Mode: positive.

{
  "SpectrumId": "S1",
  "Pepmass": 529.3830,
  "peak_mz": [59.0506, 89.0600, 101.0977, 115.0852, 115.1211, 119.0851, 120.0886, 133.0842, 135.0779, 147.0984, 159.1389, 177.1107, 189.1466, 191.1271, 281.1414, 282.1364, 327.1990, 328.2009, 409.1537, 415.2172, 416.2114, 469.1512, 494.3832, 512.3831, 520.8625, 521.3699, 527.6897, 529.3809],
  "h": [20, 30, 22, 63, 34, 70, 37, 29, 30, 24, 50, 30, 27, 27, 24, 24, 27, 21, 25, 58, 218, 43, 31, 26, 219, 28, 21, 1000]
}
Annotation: Fragments with one fitting formula: 119.0851 C9H11+, 89.0600 C4H9O2+. Retention time: 36 s.

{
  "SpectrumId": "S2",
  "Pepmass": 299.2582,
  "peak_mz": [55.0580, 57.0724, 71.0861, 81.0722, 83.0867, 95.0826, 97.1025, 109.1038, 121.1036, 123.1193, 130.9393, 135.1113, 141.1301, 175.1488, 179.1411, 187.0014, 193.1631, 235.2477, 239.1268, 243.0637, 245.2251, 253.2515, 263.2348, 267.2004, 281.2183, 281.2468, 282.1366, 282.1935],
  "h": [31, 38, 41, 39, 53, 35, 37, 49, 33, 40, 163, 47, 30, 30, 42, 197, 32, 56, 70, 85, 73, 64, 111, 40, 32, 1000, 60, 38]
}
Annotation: Mass differences fit H2O to 281.2468. Formula candidates: C18H35O3+ (score 0.91, explains 30%). Assuming C18H35O3+: fragment formulas: 281.2468 C18H33O2+, 253.2515 C17H33O+, 245.2251 C18H29+, 71.0861 C5H11+. Retention time: 58 s.

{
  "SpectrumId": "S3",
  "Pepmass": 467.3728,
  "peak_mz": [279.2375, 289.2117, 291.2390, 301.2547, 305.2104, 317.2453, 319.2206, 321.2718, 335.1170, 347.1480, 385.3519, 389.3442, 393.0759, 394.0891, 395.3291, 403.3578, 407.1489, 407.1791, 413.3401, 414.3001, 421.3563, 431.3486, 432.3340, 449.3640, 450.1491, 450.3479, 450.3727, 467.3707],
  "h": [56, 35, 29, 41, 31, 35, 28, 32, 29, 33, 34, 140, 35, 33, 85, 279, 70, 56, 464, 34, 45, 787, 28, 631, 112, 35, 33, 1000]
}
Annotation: Tentative composition C28H51O5+. A better scan would help confirm this. Confidence 0.82. Retention time: 61 s.
Peak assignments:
467.3707 C28H51O5+ (precursor)
449.3640 C28H49O4+ loss of H2O
413.3401 C28H45O2+ loss of 3 H2O
403.3578 C27H47O2+ loss of CH2O2 + H2O
395.3291 C28H43O+ loss of H8O4

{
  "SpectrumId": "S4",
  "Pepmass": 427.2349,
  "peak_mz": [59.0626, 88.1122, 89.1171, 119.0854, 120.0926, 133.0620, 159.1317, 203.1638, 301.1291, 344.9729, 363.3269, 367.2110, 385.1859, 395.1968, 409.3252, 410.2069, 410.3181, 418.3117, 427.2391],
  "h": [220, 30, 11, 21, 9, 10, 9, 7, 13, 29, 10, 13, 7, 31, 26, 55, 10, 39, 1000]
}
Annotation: Mass differences fit NH3 to 410.2069. Fragments with one fitting formula: 119.0854 C9H11+, 88.1122 C5H14N+. Retention time: 66 s.

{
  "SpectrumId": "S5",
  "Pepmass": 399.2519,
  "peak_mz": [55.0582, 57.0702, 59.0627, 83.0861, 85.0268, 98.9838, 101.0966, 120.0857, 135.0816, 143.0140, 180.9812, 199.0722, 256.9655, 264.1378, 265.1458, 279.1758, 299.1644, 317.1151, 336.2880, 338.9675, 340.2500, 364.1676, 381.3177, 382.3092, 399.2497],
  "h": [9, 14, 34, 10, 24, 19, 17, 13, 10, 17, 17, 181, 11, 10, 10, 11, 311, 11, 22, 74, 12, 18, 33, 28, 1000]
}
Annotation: C18H39O7P, seen as [M+H]+; assigned to Tri(butoxyethyl)phosphate, CCCCOCCOP(=O)(OCCOCCCC)OCCOCCCC. Retention time: 78 s.

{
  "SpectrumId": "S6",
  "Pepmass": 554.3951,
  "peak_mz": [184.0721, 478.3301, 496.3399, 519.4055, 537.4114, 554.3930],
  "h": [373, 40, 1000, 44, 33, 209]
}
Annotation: Formula candidates: C33H52N3O4+ (score 0.10, explains 77%). Retention time: 89 s.

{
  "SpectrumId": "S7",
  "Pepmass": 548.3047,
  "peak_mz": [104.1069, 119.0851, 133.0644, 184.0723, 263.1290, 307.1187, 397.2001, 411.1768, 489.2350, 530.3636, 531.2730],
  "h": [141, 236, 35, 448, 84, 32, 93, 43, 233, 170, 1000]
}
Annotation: Fragments with one fitting formula: 119.0851 C9H11+, 104.1069 C5H14NO+. Retention time: 120 s.

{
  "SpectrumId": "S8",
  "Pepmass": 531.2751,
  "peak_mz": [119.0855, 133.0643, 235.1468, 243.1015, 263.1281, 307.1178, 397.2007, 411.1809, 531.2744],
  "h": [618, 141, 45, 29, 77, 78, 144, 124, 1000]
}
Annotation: Tentative composition C33H39O6+. This ion alone may not settle the call. Confidence 0.87. Retention time: 132 s.
Peak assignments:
531.2744 C33H39O6+ (precursor)
411.1809 C24H27O6+
397.2007 C24H29O5+
307.1178 C16H19O6+
263.1281 C15H19O4+
243.1015 C15H15O3+
235.1468 C18H19+
133.0643 C9H9O+
119.0855 C9H11+

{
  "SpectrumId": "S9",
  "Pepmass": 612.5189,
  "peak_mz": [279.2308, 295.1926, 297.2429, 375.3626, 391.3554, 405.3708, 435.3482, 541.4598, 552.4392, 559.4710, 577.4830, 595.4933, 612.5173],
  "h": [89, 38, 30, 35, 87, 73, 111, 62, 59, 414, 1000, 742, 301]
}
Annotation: C36H70NO6+; most likely C36H66O6 as [M+NH4]+. No structure assigned. Confidence 0.86. Retention time: 132 s.
Peak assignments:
612.5173 C36H70NO6+ (precursor)
595.4933 C36H67O6+ loss of NH3
577.4830 C36H65O5+ loss of H2O + NH3
559.4710 C36H63O4+ loss of 2 H2O + NH3
541.4598 C36H61O3+ loss of H9NO3
405.3708 C27H49O2+
391.3554 C26H47O2+
279.2308 C18H31O2+

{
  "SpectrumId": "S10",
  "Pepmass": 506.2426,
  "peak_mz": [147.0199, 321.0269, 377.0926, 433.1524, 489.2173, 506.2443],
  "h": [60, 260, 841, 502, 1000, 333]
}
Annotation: C23H42NO7P2+; most likely C23H38O7P2 as [M+NH4]+. No structure assigned. Confidence 0.81. Retention time: 135 s.
Candidates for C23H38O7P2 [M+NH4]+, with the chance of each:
CC(C)(C)c1cc(C(C)(C)C)c(OP2OCC3(CO2)COP(=O)(O)OC3)c(C(C)(C)C)c1 (in silico), p=18%
not listed, p=82%
Peak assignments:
506.2443 C23H42NO7P2+ (precursor)
489.2173 C23H39O7P2+ loss of NH3
433.1524 C19H31O7P2+ loss of C4H11N
377.0926 C15H23O7P2+
321.0269 C11H15O7P2+
147.0199 C5H8O3P+

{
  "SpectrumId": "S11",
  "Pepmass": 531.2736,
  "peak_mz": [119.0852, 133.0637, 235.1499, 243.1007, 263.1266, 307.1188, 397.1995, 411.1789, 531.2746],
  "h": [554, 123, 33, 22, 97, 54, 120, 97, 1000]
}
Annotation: Tentative composition C33H39O6+. This ion alone may not settle the call. Confidence 0.58. Retention time: 157 s.
Peak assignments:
531.2746 C33H39O6+ (precursor)
411.1789 C24H27O6+
397.1995 C24H29O5+
307.1188 C16H19O6+
263.1266 C15H19O4+
243.1007 C15H15O3+
133.0637 C9H9O+
119.0852 C9H11+

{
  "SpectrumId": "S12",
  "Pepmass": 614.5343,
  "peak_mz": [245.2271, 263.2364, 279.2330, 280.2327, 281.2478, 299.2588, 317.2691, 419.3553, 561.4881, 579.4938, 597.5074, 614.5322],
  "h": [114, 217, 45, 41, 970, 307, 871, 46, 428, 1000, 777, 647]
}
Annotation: C36H72NO6+; most likely C36H68O6 as [M+NH4]+. No structure assigned. Confidence 0.90. Retention time: 162 s.
Peak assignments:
614.5322 C36H72NO6+ (precursor)
597.5074 C36H69O6+ loss of NH3
561.4881 C36H65O4+ loss of 2 H2O + NH3
317.2691 C18H37O4+
299.2588 C18H35O3+
281.2478 C18H33O2+
279.2330 C18H31O2+
263.2364 C18H31O+
245.2271 C18H29+

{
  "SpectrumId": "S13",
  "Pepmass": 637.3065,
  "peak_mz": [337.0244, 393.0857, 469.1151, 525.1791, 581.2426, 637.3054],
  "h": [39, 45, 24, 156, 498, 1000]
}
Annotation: Tentative composition C33H51O8P2+. This ion alone may not settle the call. Confidence 0.76. Retention time: 165 s.
Peak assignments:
637.3054 C33H51O8P2+ (precursor)
581.2426 C29H43O8P2+ loss of C4H8
525.1791 C25H35O8P2+
469.1151 C21H27O8P2+
393.0857 C15H23O8P2+

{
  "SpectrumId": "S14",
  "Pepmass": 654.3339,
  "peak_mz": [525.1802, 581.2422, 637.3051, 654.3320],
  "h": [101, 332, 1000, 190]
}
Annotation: [M+NH4]+ of C33H50O8P2; best candidate, uncertain: CC(C)(C)c1ccc(OP2(=O)OCC3(CO2)COP(=O)(Oc2ccc(C(C)(C)C)cc2C(C)(C)C)OC3)c(C(C)(C)C)c1. Confidence 0.63. Retention time: 165 s.
Candidates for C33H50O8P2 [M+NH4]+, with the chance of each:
CC(C)(C)c1ccc(OP2(=O)OCC3(CO2)COP(=O)(Oc2ccc(C(C)(C)C)cc2C(C)(C)C)OC3)c(C(C)(C)C)c1, p=63%
not listed, p=37%
Peak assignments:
654.3320 C33H54NO8P2+ (precursor)
637.3051 C33H51O8P2+ loss of NH3
581.2422 C29H43O8P2+ loss of C4H11N
525.1802 C25H35O8P2+

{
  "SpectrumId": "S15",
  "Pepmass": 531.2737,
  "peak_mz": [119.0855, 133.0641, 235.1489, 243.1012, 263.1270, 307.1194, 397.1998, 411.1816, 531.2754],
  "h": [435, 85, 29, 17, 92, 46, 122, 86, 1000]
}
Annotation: Fragments with one fitting formula: 119.0855 C9H11+. Formula candidates: C25H43N2O8S+ (score 0.10, explains 95%). Retention time: 169 s.

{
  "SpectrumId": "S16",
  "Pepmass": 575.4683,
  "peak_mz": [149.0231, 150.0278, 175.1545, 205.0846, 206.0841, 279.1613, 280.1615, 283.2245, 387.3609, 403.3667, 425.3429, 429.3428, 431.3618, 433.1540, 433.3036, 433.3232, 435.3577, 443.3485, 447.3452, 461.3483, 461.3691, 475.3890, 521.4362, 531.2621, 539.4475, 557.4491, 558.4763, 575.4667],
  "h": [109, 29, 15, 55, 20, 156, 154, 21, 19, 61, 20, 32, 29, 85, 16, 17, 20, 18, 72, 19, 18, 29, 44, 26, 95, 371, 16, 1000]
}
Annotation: Tentative composition C36H63O5+. This spectrum alone may not be enough to confirm it. Retention time: 173 s.

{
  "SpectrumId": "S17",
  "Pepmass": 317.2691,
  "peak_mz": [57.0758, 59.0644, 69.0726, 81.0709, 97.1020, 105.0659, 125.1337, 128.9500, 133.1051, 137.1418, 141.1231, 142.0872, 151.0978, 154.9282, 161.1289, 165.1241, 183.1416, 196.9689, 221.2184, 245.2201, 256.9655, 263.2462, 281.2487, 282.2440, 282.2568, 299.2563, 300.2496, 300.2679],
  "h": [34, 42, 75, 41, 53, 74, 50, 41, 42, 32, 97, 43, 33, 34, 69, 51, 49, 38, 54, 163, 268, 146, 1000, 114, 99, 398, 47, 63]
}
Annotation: Tentatively 9,10-Dihydroxystearic acid, CCCCCCCCC(O)C(O)CCCCCCCC(=O)O or a related isomer (C18H36O4, [M+H]+). A better scan would help confirm this. Confidence 0.61. Retention time: 179 s.
Candidates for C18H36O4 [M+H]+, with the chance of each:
9,10-Dihydroxystearic acid, CCCCCCCCC(O)C(O)CCCCCCCC(=O)O, p=30%
10,11-dihydroxy stearic acid, CCCCCCCC(O)C(O)CCCCCCCCC(=O)O, p=3%
not listed, p=67%
Peak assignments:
299.2563 C18H35O3+ loss of H2O
281.2487 C18H33O2+ loss of 2 H2O
97.1020 C7H13+

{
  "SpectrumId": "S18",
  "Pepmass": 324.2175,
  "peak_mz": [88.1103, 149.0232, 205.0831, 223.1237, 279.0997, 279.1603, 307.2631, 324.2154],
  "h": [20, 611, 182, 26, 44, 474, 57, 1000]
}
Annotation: Formula candidates: C18H30NO4+ (score 0.59, explains 45%). Top candidate: [M+H]+ of C18H29NO4. Assuming C18H30NO4+: assigned ions: 279.1603 C16H23O4+, 149.0232 C8H5O3+. Retention time: 180 s.

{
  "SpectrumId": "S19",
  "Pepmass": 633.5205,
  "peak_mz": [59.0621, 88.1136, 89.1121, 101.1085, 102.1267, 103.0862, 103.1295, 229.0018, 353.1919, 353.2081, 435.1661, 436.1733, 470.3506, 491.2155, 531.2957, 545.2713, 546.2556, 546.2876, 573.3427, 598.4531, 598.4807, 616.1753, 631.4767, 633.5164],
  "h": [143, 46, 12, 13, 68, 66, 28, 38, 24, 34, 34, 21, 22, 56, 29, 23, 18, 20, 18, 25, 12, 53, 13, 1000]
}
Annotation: Fragments with one fitting formula: 103.0862 C4H11N2O+, 102.1267 C6H16N+. Retention time: 181 s.

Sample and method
Organism: Homo sapiens
Study design: Serum from people with fatty liver disease (NAFLD/NASH) was collected at baseline and after 1 and 12 months of subcutaneous leptin treatment. The study asks how the serum metabolome changes during leptin administration.
Treatment: subcutaneous leptin
Method: positive mode QTOF
Material: serum
Clinical group: fatty liver disease (NAFLD)
Time: baseline
Title: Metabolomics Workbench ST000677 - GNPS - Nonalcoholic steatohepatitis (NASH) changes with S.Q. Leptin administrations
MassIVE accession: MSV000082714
